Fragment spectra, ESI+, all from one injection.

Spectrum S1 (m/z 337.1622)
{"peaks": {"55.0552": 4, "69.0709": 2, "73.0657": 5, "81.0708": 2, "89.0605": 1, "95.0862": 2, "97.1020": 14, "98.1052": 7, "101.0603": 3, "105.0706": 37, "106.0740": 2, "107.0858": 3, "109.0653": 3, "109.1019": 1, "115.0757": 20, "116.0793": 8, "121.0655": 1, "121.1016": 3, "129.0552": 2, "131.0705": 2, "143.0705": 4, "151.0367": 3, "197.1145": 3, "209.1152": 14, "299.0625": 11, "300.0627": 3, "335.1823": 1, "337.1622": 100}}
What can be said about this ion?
Fragments: 115.0757 C6H11O2+, 105.0706 C8H9+. Ion formula probably C16H26NaO6+. Confidence 0.52. It comes off at 12.3 min.

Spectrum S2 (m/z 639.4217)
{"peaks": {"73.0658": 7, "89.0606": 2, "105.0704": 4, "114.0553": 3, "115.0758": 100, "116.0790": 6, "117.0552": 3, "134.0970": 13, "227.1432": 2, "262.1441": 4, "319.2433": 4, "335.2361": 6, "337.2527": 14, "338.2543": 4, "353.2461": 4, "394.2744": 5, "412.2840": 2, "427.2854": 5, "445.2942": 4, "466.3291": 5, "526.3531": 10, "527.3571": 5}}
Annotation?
By mass alone: 134.0970 C9H12N+, 73.0658 C4H9O+. No confident formula. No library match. It comes off at 12.3 min.

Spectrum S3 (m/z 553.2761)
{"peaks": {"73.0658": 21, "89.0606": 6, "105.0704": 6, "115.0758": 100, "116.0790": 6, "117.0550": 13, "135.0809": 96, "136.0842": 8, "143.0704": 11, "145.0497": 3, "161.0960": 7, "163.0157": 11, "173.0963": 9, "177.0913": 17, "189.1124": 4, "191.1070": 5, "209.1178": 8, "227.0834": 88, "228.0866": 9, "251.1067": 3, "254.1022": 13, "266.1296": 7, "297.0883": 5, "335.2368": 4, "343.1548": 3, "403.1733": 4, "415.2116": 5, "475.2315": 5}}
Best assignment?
By mass alone: 117.0550 C5H9O3+, 105.0704 C8H9+, 89.0606 C4H9O2+, 73.0658 C4H9O+. No confident formula. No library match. It comes off at 12.3 min.

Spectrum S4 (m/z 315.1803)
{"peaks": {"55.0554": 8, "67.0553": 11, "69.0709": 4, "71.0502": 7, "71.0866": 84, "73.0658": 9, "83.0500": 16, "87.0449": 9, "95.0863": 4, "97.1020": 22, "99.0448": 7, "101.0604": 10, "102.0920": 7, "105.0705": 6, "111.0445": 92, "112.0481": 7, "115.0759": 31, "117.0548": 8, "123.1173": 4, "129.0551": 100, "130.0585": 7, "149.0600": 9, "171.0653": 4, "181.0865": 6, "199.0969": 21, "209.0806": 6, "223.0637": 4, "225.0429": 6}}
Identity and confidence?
Assigned ions: 129.0551 C6H9O3+, 111.0445 C6H7O2+. C16H27O6+; most likely C16H26O6 as [M+H]+. No structure assigned. Confidence 0.82. It comes off at 12.3 min.

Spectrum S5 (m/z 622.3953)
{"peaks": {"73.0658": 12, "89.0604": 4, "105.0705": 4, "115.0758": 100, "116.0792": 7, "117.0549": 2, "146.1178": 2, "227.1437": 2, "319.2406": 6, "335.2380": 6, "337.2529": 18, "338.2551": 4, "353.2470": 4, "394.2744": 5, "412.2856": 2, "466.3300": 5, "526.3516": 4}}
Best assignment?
Main product ions: 353.2470 C24H33O2+, 337.2529 C24H33O+, 335.2380 C24H31O+, 115.0758 C6H11O2+, 73.0658 C4H9O+. Ion formula probably C34H56NO9+. Confidence 0.65. It comes off at 12.3 min.

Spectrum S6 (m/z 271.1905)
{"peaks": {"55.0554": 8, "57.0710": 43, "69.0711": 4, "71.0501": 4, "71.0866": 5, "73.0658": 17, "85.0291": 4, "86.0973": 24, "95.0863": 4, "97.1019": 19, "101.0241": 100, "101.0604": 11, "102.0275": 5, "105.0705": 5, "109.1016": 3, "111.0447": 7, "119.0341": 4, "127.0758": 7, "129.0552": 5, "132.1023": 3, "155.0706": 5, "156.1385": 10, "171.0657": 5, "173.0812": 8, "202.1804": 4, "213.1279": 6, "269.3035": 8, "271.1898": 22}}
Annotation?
By mass alone: 101.0604 C5H9O2+, 101.0241 C4H5O3+, 97.1019 C7H13+, 86.0973 C5H12N+, 73.0658 C4H9O+, 71.0866 C5H11+, 57.0710 C4H9+, 55.0554 C4H7+. No confident formula. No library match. It comes off at 12.3 min.

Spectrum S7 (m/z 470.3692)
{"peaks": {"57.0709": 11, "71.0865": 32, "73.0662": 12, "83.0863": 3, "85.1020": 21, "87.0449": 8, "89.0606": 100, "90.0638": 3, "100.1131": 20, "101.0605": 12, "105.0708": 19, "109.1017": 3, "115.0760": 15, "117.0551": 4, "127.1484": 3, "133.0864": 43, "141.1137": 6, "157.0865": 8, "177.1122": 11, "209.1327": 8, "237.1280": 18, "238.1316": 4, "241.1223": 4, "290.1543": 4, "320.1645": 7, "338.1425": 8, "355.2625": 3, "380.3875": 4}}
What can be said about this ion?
Assigned ions: 133.0864 C6H13O3+, 89.0606 C4H9O2+, 85.1020 C6H13+, 71.0865 C5H11+. C23H52NO8+; most likely C23H48O8 as [M+NH4]+. No structure assigned. Likely class: Organooxygen compounds. Confidence 0.82. It comes off at 12.4 min.
Structure candidates for C23H48O8 [M+NH4]+, most likely first: CCCCCCCCCOCCOCCOCCOCCOCCOCCOCCO, p=16% | something else, p=84%

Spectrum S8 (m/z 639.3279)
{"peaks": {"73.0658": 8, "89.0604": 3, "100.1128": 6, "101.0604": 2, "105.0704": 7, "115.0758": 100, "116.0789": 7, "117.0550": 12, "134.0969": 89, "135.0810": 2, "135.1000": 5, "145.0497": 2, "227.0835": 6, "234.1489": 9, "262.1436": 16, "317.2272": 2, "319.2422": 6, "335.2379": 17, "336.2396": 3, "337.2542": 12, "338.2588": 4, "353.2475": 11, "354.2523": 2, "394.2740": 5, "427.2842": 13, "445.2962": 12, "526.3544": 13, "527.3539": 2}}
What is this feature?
By mass alone: 134.0969 C9H12N+, 117.0550 C5H9O3+, 105.0704 C8H9+, 100.1128 C6H14N+, 73.0658 C4H9O+. No confident formula. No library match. It comes off at 12.4 min.

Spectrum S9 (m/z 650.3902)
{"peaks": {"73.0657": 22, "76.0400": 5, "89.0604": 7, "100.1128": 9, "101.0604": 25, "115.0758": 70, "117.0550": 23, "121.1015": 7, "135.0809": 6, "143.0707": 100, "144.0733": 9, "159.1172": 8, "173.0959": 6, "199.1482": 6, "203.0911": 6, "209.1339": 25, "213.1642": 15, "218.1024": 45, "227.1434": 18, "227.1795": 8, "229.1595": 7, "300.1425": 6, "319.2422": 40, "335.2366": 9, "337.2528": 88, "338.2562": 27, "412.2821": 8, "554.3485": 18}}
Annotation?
Fragment formulas: 337.2528 C24H33O+, 115.0758 C6H11O2+. C35H56NO10+; most likely C35H55NO10 as [M+H]+. No structure assigned. Confidence 0.84. It comes off at 12.4 min.

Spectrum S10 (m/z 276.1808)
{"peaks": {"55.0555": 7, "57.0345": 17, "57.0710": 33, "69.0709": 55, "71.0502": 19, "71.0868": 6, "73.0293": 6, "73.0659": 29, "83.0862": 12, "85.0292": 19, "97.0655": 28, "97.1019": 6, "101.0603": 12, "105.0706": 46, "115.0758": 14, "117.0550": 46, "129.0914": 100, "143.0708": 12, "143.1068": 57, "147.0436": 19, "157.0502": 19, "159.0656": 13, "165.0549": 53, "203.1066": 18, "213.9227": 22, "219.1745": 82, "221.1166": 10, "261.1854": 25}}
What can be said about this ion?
Ion formula probably C13H26NO5+. The call may need more than this one scan. Confidence 0.60. It comes off at 12.4 min.

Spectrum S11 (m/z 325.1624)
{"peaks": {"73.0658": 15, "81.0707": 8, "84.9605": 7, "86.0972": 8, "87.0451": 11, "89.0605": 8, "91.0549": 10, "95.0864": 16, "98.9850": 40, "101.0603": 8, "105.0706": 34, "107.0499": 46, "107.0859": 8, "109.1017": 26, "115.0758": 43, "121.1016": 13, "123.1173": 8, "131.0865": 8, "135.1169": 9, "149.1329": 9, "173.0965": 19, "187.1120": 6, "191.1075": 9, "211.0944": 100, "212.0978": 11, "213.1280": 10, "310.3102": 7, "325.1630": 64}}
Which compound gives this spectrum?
Fragments: 211.0944 C9H16NaO4+, 115.0758 C6H11O2+, 107.0499 C7H7O+, 105.0706 C8H9+. C15H26NaO6+; most likely C15H26O6 as [M+Na]+. No structure assigned. Confidence 0.82. It comes off at 12.4 min.

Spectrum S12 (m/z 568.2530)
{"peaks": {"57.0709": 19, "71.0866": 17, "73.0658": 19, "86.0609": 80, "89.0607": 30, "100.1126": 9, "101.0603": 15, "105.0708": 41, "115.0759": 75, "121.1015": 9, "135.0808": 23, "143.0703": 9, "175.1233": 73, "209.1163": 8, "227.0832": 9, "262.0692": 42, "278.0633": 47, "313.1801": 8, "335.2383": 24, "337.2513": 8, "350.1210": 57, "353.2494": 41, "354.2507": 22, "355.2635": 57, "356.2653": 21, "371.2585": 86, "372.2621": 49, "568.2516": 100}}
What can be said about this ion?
Ion formula probably C29H39NNaO9+. Another ion of the same compound would help confirm this. Confidence 0.77. It comes off at 12.4 min.

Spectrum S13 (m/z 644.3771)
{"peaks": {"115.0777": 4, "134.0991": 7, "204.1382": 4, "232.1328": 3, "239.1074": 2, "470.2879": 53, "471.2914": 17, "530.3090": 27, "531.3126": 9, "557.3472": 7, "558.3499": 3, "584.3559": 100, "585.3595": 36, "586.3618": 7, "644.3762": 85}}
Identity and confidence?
Neutral losses: C2H4O2 to 584.3559. Fragments: 584.3559 C32H51NNaO7+, 530.3090 C28H45NNaO7+, 470.2879 C26H41NNaO5+. Ion formula probably C34H55NNaO9+. Confidence 0.65. It comes off at 12.5 min.

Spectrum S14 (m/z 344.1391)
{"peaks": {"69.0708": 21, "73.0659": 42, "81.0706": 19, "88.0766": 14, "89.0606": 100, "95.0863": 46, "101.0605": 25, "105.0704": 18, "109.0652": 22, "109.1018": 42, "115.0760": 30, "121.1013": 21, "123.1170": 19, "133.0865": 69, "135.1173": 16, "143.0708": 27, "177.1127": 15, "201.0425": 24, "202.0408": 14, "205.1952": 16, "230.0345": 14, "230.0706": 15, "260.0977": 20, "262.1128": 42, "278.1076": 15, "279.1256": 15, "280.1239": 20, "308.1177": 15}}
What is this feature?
Neutral losses: 2 H2O to 308.1177, CH2O2 + H2O to 280.1239. By mass alone: 123.1170 C9H15+, 121.1013 C9H13+, 109.1018 C8H13+, 101.0605 C5H9O2+, 95.0863 C7H11+, 89.0606 C4H9O2+, 73.0659 C4H9O+, 69.0708 C5H9+. Ranked ion formulas (unconfirmed): C12H26NO8S+ (96% of fragment height). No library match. It comes off at 12.5 min.

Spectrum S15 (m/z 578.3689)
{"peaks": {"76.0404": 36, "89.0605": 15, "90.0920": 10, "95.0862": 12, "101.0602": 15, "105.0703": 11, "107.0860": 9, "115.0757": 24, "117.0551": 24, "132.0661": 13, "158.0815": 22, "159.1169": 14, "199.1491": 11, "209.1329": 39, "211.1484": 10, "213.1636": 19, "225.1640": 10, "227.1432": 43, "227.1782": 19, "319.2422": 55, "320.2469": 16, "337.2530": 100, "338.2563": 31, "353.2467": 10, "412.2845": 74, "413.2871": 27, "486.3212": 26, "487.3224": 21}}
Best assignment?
Assigned ions: 486.3212 C29H44NO5+, 412.2845 C26H38NO3+, 337.2530 C24H33O+, 227.1432 C16H19O+, 209.1329 C16H17+, 76.0404 C2H6NO2+. Ion formula probably C32H52NO8+. Confidence 0.70. It comes off at 12.5 min.

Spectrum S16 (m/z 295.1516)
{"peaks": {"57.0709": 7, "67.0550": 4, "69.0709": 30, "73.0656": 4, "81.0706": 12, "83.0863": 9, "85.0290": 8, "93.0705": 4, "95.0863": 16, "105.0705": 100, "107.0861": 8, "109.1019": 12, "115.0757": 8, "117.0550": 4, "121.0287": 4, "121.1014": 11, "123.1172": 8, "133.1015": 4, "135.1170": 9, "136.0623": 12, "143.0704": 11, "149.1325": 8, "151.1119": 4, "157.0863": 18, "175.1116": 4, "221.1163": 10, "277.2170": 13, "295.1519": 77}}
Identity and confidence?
Ion formula probably C14H24NaO5+. Another ion of the same compound would help confirm this. Confidence 0.65. It comes off at 12.5 min.

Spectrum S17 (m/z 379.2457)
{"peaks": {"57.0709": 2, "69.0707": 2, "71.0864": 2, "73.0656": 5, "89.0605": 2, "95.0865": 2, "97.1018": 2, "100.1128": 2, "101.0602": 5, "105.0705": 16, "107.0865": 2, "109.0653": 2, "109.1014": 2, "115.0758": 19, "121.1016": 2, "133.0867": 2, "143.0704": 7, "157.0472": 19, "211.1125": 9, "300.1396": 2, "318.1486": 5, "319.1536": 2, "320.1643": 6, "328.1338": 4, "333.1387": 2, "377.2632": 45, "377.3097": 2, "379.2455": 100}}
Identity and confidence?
By mass alone: 105.0705 C8H9+, 100.1128 C6H14N+, 97.1018 C7H13+, 73.0656 C4H9O+, 57.0709 C4H9+. No confident formula. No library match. It comes off at 12.5 min.

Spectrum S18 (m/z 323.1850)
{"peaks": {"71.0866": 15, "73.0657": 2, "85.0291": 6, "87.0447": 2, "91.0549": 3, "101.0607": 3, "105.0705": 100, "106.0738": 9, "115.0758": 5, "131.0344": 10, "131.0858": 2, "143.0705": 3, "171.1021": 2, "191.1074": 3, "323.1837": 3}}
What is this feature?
Assigned ions: 131.0344 C5H7O4+, 115.0758 C6H11O2+, 105.0705 C8H9+, 85.0291 C4H5O2+, 71.0866 C5H11+. C18H27O5+; most likely C18H26O5 as [M+H]+. No structure assigned. Confidence 0.86. It comes off at 12.5 min.

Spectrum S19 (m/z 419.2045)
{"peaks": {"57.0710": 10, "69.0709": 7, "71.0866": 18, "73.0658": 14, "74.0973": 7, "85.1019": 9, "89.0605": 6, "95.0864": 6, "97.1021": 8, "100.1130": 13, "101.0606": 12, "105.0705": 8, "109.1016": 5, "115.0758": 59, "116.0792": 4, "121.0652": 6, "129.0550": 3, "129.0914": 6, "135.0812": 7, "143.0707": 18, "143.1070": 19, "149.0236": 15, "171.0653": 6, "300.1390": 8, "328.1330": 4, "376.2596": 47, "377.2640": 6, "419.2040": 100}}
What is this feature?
Ion formula probably C21H32NaO7+. This scan alone may not settle the call. Confidence 0.60. It comes off at 12.6 min.

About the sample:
Source: Fusarium fujikuroi
Mass spectrometer: Q Exactive
Material: culture extract
Medium: high-nitrogen ICI medium (60 mM NH4NO3)
Treatment: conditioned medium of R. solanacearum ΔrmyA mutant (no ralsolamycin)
Project: Fusarium
